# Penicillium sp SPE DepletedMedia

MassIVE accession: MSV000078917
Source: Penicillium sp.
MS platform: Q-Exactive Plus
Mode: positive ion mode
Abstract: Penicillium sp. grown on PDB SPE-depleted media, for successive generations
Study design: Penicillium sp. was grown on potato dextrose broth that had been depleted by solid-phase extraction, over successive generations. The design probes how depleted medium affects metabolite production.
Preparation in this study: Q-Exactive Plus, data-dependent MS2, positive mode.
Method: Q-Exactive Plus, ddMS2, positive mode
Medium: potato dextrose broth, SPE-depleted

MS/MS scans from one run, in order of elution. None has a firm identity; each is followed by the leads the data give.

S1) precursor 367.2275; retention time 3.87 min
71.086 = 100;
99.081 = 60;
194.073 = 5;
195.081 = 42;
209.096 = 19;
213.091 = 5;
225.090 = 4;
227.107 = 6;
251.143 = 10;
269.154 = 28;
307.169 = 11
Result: Small ions: 99.081 C6H11O+, 71.086 C5H11+.

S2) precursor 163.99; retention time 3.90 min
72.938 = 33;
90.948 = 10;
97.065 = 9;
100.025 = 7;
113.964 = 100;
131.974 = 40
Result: Likely inorganic or metal-containing ion.

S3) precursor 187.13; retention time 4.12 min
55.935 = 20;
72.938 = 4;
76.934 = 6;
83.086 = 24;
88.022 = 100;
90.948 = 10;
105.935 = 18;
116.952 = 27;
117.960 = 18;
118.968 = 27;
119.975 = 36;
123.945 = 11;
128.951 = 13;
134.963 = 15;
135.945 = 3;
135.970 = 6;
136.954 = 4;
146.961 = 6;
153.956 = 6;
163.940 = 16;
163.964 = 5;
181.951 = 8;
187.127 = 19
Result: Likely inorganic or metal-containing ion.

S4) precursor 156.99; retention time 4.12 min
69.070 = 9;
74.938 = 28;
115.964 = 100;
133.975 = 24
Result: Likely inorganic or metal-containing ion.

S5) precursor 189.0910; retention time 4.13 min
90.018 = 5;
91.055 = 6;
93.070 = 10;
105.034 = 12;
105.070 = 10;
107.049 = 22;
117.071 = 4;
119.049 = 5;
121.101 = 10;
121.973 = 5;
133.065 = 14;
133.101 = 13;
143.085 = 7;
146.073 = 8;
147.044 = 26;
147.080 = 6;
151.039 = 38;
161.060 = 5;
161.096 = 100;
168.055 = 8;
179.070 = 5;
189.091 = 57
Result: Small ions: 133.101 C10H13+, 107.049 C7H7O+, 105.070 C8H9+, 93.070 C7H9+, 91.055 C7H7+.

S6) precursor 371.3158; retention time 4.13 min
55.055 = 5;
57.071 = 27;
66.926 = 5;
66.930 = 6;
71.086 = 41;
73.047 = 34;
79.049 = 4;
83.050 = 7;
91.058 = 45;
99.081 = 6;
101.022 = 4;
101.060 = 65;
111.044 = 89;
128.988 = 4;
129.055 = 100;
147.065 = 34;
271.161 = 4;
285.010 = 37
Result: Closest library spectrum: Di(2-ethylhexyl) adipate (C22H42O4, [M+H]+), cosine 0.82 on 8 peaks; too weak to name it. Small ions: 129.055 C6H9O3+, 111.044 C6H7O2+, 101.060 C5H9O2+, 83.050 C5H7O+, 71.086 C5H11+.

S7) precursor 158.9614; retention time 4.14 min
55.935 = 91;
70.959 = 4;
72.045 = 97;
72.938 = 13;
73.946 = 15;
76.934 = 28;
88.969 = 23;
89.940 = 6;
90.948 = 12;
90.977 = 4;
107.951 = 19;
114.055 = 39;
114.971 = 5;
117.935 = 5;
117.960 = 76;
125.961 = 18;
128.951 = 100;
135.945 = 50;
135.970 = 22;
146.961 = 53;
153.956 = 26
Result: Likely inorganic or metal-containing ion.

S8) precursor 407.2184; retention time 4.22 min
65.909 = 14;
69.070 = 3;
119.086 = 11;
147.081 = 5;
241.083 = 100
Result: Small ions: 119.086 C9H11+.

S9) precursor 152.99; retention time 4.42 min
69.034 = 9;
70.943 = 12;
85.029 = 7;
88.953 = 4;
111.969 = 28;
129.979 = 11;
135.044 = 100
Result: Unassigned.

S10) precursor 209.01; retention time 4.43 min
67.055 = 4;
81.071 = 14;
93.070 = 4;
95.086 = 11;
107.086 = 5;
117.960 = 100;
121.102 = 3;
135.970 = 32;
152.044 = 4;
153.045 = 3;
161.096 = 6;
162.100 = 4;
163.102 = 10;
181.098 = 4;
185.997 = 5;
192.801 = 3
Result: Likely inorganic or metal-containing ion.

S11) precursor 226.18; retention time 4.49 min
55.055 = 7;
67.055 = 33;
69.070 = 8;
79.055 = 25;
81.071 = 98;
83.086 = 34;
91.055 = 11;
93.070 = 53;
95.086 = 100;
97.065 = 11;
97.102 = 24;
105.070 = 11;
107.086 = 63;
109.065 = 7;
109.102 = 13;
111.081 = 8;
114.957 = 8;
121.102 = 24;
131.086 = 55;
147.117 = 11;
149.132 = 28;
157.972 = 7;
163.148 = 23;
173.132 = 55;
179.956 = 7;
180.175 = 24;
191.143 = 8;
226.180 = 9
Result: Small ions: 107.086 C8H11+, 95.086 C7H11+, 93.070 C7H9+, 83.086 C6H11+, 81.071 C6H9+.

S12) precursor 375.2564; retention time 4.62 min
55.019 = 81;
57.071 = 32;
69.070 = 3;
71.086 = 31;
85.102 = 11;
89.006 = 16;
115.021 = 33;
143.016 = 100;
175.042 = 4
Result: Small ions: 85.102 C6H13+, 71.086 C5H11+.

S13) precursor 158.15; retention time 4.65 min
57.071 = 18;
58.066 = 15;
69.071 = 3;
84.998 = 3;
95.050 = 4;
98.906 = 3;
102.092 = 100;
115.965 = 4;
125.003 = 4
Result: No confident match or formula.

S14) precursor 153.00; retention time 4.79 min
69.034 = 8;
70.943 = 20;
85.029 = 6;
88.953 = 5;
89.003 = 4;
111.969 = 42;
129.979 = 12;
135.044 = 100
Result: Unknown.

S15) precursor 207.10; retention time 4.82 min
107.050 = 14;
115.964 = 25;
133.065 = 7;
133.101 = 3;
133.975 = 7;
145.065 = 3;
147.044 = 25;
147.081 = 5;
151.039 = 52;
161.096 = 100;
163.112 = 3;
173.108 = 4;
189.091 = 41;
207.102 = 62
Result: Small ions: 151.039 C8H7O3+.

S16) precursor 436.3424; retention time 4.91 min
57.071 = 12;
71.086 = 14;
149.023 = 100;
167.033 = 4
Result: Small ions: 149.023 C8H5O3+, 71.086 C5H11+. Commonly read as 149.023 (phthalate), though other structures fit.

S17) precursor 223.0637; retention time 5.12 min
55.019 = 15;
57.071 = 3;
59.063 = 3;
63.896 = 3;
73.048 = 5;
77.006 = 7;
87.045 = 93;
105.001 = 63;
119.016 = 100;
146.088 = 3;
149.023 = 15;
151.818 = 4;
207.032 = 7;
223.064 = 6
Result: Small ions: 87.045 C4H7O2+.

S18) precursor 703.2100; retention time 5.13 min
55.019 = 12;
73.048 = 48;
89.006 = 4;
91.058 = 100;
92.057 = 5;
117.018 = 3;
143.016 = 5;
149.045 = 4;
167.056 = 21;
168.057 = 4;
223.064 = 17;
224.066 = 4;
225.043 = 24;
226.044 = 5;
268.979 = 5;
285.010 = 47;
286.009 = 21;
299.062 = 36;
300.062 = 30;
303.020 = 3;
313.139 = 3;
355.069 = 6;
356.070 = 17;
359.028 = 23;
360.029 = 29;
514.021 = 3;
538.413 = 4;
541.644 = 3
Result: Likely siloxane background ion.

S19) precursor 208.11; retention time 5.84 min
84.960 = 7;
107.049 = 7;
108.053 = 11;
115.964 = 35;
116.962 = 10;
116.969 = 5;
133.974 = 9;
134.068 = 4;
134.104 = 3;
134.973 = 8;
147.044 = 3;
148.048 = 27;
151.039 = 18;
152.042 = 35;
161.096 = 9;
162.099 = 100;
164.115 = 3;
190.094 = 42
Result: Small ions: 151.039 C8H7O3+, 107.049 C7H7O+.

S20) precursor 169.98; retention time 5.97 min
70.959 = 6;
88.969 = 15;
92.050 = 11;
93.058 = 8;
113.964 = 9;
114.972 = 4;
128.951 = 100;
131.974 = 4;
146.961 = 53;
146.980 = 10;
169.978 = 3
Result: Likely inorganic or metal-containing ion.

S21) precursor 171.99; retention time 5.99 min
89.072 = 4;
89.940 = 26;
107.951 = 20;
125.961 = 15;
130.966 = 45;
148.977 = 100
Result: Likely inorganic or metal-containing ion.
